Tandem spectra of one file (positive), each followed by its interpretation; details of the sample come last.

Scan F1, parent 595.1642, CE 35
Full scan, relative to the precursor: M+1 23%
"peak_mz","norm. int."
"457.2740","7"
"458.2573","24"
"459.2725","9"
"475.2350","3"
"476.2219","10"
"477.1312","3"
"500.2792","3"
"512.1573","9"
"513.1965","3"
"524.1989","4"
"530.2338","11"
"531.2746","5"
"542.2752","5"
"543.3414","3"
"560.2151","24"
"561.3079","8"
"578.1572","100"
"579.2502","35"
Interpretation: Tentative composition C27H31O15+. A better scan would help confirm this. Much of the strong signal is not assigned to this ion. RT 36.7 min.

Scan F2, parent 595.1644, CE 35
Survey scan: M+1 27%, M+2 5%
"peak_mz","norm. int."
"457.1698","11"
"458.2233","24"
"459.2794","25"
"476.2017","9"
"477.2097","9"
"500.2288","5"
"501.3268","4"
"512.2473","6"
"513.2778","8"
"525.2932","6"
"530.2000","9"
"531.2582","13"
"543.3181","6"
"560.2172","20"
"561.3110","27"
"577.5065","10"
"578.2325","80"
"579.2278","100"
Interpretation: Tentative composition C27H31O15+. A better scan would help confirm this. Much of the strong signal is not assigned to this ion. RT 36.8 min.

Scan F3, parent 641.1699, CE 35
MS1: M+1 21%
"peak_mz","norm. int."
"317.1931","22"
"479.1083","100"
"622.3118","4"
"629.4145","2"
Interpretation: Tentative composition C28H33O17+. A better scan would help confirm this. Much of the strong signal is not assigned to this ion. RT 37.0 min.

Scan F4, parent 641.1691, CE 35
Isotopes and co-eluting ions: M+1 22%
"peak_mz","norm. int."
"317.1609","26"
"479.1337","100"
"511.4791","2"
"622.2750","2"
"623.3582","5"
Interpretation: Tentative composition C28H33O17+. A better scan would help confirm this. (p = 0.85). RT 37.0 min.
Ranked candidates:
  Petunidin 3,5-O-diglucoside, COc1cc(-c2[o+]c3cc(O)cc(OC4OC(CO)C(O)C(O)C4O)c3cc2OC2OC(CO)C(O)C(O)C2O)cc(O)c1O as [M]+, p=7%
  COc1cc(-c2oc3cc(O)cc(O)c3c(=O)c2OC2OC(CO)C(O)C(O)C2O)ccc1OC1OC(O)C(O)C(O)C1CO as [M+H]+, p=4%
  not listed, p=89%

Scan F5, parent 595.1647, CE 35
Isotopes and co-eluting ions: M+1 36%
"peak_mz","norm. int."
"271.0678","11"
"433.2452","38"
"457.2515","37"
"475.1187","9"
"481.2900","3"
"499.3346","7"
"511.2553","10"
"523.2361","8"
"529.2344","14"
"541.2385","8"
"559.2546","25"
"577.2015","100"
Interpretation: Tentative composition C27H31O15+. Much of the strong signal is not assigned to this ion. RT 37.2 min.

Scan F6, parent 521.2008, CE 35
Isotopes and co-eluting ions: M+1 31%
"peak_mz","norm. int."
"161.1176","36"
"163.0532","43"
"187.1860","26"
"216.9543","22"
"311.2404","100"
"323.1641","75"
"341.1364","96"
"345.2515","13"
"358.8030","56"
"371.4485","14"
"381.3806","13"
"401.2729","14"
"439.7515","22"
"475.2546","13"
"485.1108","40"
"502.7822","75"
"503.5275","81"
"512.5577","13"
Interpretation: Mass differences fit C6H12O6 to 341.1364. Low-mass fragments fit 161.1176 C8H17O3+. No confident formula. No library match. RT 37.4 min.

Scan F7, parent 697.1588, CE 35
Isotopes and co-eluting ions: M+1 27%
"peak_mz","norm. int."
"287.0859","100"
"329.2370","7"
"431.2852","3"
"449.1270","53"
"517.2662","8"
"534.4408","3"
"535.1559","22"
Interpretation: Likely formula C30H32O19 ([M+H]+, ion C30H33O19+). Class: Flavonoids. A better scan would help confirm this. (p = 0.71). RT 37.5 min.

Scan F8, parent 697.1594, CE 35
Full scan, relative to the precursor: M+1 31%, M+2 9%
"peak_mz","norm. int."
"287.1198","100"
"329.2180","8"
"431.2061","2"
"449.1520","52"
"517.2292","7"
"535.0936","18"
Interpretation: Tentative composition C30H33O19+. A better scan would help confirm this. Much of the strong signal is not assigned to this ion. RT 37.5 min.

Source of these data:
Listed for the study as a whole: Petroselinum crispum, blank sample
Acquired on: LTQ-FT (Thermo Fisher Scientific)
This injection: cultivar: Paramount; treatment: cultivation shelf grown; tissue: root; organism: Petroselinum crispum
Study: LC-MS analysis of parsley
